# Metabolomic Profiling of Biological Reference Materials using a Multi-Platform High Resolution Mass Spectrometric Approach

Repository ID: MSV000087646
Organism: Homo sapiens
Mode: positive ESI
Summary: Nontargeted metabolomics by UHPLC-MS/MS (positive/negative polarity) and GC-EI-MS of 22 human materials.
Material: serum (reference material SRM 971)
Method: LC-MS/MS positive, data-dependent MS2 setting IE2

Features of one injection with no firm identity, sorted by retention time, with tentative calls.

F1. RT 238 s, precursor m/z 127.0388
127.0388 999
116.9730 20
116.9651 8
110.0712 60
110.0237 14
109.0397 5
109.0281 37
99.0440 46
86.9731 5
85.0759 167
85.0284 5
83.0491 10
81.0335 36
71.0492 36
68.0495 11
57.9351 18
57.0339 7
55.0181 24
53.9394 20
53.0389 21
Composition C6H7O3+; not identified further.

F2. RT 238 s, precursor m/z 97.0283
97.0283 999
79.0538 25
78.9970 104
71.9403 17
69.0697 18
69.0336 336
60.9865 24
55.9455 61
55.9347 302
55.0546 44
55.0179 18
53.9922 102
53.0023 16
Ion formula probably C5H5O2+.

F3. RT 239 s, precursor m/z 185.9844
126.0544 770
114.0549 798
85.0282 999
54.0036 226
Reads as iron adduct ion (FeC5H8NO3+). A better scan would help confirm this. Estimated probability 0.89.
